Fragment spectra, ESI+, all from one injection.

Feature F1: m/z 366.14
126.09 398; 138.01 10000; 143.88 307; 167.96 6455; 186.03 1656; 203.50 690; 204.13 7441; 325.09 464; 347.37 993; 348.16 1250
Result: [M+H-H2O]+ of C14H25NO11; a weak lead is Glycan Lacto-N-biose, CC(=O)NC1C(O)OC(CO)C(O)C1OC1OC(CO)C(O)C(O)C1O or something close to it. This spectrum alone may not be enough to confirm it. Estimated probability 0.66. Retention time: 51.9 min. CE 35.
Chance of each structure for C14H25NO11 [M+H-H2O]+: Glycan Lacto-N-biose, CC(=O)NC1C(O)OC(CO)C(O)C1OC1OC(CO)C(O)C(O)C1O, p=14%; Gal.beta.1-4GlcNAc, CC(=O)NC1C(O)OC(CO)C(OC2OC(CO)C(O)C(O)C2O)C1O, p=5%; GlcNAcbeta1-3Galbeta, CC(=O)NC1C(OC2C(O)C(O)OC(CO)C2O)OC(CO)C(O)C1O, p=3%; beta-Galp-(1->6)-GlcNAcp, CC(=O)NC1C(O)OC(COC2OC(CO)C(O)C(O)C2O)C(O)C1O, p=3%; beta-GalNAc-(1->4)-Gal, CC(=O)NC1C(OC2C(CO)OC(O)C(O)C2O)OC(CO)C(O)C1O, p=3%; none of these, p=72%

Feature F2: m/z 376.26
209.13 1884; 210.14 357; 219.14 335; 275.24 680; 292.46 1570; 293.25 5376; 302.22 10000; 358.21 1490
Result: Ion formula probably C21H34N3O3+. This spectrum alone may not be enough to confirm it. Retention time: 58.5 min. CE 35.

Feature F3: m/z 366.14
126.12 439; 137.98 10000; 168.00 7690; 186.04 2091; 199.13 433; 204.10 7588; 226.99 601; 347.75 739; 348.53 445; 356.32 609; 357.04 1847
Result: Ion formula probably C14H24NO10+. This spectrum alone may not be enough to confirm it. Retention time: 17.4 min. CE 35.

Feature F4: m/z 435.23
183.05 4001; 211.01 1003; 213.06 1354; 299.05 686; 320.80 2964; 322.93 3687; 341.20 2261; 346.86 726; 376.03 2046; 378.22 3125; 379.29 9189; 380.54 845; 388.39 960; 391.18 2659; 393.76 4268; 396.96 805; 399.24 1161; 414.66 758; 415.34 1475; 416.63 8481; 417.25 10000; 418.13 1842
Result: Ion formula probably C22H36NaO7+. This spectrum alone may not be enough to confirm it. Retention time: 56.1 min. CE 35.

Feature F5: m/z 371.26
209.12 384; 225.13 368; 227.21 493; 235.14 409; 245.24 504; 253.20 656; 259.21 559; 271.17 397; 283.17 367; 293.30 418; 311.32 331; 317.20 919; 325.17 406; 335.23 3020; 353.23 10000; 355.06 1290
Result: Ion formula probably C24H35O3+. This spectrum alone may not be enough to confirm it. Retention time: 58.2 min. CE 35.

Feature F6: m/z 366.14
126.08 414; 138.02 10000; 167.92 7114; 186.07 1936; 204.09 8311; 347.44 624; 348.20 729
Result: [M+H-H2O]+ of C14H25NO11; a weak lead is Glycan Lacto-N-biose, CC(=O)NC1C(O)OC(CO)C(O)C1OC1OC(CO)C(O)C(O)C1O or something close to it. This spectrum alone may not be enough to confirm it. Estimated probability 0.66. Retention time: 34.8 min. CE 35.
Chance of each structure for C14H25NO11 [M+H-H2O]+: Glycan Lacto-N-biose, CC(=O)NC1C(O)OC(CO)C(O)C1OC1OC(CO)C(O)C(O)C1O, p=14%; Gal.beta.1-4GlcNAc, CC(=O)NC1C(O)OC(CO)C(OC2OC(CO)C(O)C(O)C2O)C1O, p=5%; GlcNAcbeta1-3Galbeta, CC(=O)NC1C(OC2C(O)C(O)OC(CO)C2O)OC(CO)C(O)C1O, p=3%; beta-Galp-(1->6)-GlcNAcp, CC(=O)NC1C(O)OC(COC2OC(CO)C(O)C(O)C2O)C(O)C1O, p=3%; beta-GalNAc-(1->4)-Gal, CC(=O)NC1C(OC2C(CO)OC(O)C(O)C2O)OC(CO)C(O)C1O, p=3%; none of these, p=72%

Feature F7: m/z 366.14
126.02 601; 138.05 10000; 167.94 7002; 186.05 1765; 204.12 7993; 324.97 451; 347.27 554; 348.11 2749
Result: Ion formula probably C14H24NO10+. This spectrum alone may not be enough to confirm it. Retention time: 48.4 min. CE 35.

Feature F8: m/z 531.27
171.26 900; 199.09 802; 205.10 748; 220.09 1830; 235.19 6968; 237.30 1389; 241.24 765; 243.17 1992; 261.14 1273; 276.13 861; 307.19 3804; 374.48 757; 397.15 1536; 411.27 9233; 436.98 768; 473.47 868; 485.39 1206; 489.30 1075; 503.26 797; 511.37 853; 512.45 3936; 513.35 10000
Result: Ion formula probably C30H31N10+. This spectrum alone may not be enough to confirm it. Retention time: 58.8 min. CE 35.

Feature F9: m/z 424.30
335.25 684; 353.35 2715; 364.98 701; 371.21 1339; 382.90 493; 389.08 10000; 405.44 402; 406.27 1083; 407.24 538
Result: Ion formula probably C24H42NO5+. This spectrum alone may not be enough to confirm it. Retention time: 56.0 min. CE 35.

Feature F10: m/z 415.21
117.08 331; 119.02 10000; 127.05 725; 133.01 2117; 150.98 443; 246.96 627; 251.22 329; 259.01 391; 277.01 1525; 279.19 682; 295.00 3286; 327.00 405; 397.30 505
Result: Ion formula probably C24H31O6+. This spectrum alone may not be enough to confirm it. Retention time: 58.7 min. CE 35.

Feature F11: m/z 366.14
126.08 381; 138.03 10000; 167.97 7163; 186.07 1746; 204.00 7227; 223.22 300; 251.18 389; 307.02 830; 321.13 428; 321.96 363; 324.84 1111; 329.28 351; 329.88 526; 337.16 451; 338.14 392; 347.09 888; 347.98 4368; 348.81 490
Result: Ion formula probably C14H24NO10+. This spectrum alone may not be enough to confirm it. Retention time: 50.2 min. CE 35.

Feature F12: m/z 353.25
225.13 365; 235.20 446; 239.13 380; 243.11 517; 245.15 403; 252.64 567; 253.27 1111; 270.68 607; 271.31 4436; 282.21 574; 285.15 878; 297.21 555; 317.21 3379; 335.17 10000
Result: Ion formula probably C24H33O2+. This spectrum alone may not be enough to confirm it. Retention time: 56.0 min. CE 35.

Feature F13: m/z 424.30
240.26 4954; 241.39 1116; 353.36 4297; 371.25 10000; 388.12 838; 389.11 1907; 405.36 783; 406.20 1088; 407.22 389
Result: Ion formula probably C24H42NO5+. This spectrum alone may not be enough to confirm it. Retention time: 58.3 min. CE 35.

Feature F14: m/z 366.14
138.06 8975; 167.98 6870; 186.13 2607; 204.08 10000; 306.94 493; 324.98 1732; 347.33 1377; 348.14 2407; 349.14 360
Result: Ion formula probably C14H24NO10+. This spectrum alone may not be enough to confirm it. Retention time: 56.4 min. CE 35.

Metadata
Species: Homo sapiens
Mass spectrometer: Thermo LTQ XL
Material: sweat
Method: gel loaded with 2ug_Protein
Treatment: exercise on treadmill
Fraction: gel slice F
Sample metadata: chromatography: Reversed phase; Easy-Spray PepMap 50µm x 150µm, 100Å, 2µm
Title: The in-gel proteomic characterization of exercise-induced sweat - (part III)
Accession: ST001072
